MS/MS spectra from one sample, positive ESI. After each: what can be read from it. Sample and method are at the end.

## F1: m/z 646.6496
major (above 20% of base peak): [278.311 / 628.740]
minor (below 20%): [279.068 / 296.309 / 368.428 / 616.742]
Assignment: The ion is C43H84NO2+. A better scan would help confirm this. Some main peaks are unassigned, so the spectrum may be mixed. Observed at 1535 s.

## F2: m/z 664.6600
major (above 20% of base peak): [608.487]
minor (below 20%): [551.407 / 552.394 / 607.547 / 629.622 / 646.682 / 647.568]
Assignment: Tentative composition C43H86NO3+. A better scan would help confirm this. Some main peaks are unassigned, so the spectrum may be mixed. Observed at 1538 s.

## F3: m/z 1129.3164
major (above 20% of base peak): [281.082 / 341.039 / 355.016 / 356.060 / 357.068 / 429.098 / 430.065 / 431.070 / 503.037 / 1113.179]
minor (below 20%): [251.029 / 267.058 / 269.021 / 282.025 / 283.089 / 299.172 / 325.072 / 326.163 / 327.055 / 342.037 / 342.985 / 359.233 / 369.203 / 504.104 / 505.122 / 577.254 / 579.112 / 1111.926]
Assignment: Reads as siloxane background ion. A better scan would help confirm this. Observed at 1539 s.

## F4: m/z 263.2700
major (above 20% of base peak): [132.138 [C7H18NO+ (loss of C7H17NO)]]
minor (below 20%): [104.992]
Assignment: Tentative composition C14H35N2O2+. Observed at 1543 s.

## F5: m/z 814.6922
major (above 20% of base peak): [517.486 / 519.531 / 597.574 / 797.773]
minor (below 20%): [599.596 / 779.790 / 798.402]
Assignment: The ion is C51H92NO6+. A better scan would help confirm this. Some main peaks are unassigned, so the spectrum may be mixed. Observed at 1545 s.

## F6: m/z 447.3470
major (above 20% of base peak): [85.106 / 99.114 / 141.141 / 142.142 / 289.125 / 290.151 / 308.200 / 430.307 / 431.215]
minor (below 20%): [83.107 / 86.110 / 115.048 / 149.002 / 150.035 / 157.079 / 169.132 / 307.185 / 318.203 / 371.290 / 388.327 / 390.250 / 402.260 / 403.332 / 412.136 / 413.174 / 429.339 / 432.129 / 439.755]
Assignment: Tentative composition C28H47O4+. A better scan would help confirm this. Some main peaks are unassigned, so the spectrum may be mixed. Observed at 1549 s.

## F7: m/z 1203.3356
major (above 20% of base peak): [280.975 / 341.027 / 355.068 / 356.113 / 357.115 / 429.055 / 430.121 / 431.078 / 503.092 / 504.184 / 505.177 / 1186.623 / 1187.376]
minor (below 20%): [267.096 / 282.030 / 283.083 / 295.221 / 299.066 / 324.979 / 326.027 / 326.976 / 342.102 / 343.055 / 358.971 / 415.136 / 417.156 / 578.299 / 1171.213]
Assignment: Reads as siloxane background ion. A better scan would help confirm this. Observed at 1552 s.

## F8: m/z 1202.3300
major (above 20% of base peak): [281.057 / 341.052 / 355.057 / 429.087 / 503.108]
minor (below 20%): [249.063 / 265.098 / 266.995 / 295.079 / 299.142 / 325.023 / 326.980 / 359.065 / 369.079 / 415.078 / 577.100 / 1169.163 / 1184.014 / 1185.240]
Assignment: Reads as siloxane background ion. A better scan would help confirm this. Observed at 1552 s.

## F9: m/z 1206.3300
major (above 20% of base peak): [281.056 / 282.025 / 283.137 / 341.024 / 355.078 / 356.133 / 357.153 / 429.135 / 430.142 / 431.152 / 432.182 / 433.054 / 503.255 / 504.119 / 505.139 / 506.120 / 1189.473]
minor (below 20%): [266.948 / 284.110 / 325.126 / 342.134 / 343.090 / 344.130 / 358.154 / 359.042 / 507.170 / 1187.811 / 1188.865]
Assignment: Reads as siloxane background ion. A better scan would help confirm this. Observed at 1553 s.

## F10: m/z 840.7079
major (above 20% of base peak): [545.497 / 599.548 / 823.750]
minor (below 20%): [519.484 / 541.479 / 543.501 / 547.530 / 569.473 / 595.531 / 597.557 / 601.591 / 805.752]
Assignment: Tentative composition C53H94NO6+. Observed at 1557 s.

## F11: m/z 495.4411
major (above 20% of base peak): [95.085 [C7H11+] / 109.101 [C8H13+] / 123.117 [C9H15+] / 183.175 [C12H23O+] / 439.204 / 495.441 [precursor]]
minor (below 20%): [97.101 [C7H13+] / 111.117 [C8H15+] / 125.132 / 137.133 [C10H17+] / 151.149 / 165.164 [C12H21+] / 193.195 / 211.206 [C14H27O+] / 221.226 [C16H29+] / 239.237 [C16H31O+] / 327.078 / 383.142]
Assignment: Tentative composition C31H59O4+. Observed at 1560 s.

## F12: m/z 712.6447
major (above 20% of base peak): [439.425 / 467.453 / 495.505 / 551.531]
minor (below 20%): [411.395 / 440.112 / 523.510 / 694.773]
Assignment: Tentative composition C43H86NO6+. Observed at 1567 s.

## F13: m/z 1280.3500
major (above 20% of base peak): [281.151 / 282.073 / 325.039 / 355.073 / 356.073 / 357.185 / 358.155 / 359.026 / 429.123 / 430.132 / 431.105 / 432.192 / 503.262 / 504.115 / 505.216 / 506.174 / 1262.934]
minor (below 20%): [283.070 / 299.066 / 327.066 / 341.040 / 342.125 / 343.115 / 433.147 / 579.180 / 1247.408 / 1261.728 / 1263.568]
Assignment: Reads as siloxane background ion. A better scan would help confirm this. Observed at 1571 s.

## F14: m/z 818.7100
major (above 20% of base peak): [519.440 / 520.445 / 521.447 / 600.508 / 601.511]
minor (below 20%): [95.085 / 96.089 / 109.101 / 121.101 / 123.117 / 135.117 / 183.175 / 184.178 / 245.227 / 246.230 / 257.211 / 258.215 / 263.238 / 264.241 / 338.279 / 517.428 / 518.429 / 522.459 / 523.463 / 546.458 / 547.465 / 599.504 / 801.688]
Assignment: Fragments with one fitting formula: 109.101 C8H13+, 95.085 C7H11+. Observed at 1575 s.

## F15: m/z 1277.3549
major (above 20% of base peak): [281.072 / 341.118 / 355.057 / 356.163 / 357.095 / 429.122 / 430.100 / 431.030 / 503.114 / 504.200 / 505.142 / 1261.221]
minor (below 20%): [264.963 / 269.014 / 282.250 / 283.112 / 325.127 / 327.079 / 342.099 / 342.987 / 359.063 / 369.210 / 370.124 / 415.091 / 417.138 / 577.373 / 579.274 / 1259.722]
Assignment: Reads as siloxane background ion. A better scan would help confirm this. Observed at 1578 s.

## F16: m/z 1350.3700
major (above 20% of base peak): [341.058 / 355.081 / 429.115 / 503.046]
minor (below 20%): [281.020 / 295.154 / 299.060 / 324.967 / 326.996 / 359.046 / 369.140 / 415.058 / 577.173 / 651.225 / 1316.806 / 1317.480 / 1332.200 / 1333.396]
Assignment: Reads as siloxane background ion. A better scan would help confirm this. Observed at 1588 s.

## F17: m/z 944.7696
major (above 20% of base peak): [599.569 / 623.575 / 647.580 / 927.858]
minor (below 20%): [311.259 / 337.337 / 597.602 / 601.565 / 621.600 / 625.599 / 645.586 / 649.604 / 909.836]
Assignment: Tentative composition C61H102NO6+. A better scan would help confirm this. Observed at 1594 s.

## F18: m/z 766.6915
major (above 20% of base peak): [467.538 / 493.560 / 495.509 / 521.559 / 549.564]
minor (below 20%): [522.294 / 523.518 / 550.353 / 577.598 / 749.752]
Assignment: Tentative composition C47H92NO6+. A better scan would help confirm this. Observed at 1597 s.

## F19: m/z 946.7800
major (above 20% of base peak): [599.575 [C41H75O2+] / 600.584 [C41H76O2+•] / 601.561 / 623.606 / 624.606 / 625.577 [C39H77O5+] / 928.843 / 929.855]
minor (below 20%): [269.326 / 287.263 / 337.275 [C21H37O3+] / 338.313 / 339.345 / 597.679 / 598.553 / 602.582 / 621.611 / 622.584 / 626.610 / 627.584 [C46H75+] / 646.614 [C42H80NO3+] / 647.595 [C42H79O4+] / 648.585 [C45H76O2+•] / 649.611 [C42H81O4+] / 650.622 [C45H80NO+] / 651.661 / 910.915 / 911.881]
Assignment: Tentative composition C61H104NO6+. A better scan would help confirm this. Observed at 1598 s.

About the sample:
MS platform: LTQ Velos ETD
This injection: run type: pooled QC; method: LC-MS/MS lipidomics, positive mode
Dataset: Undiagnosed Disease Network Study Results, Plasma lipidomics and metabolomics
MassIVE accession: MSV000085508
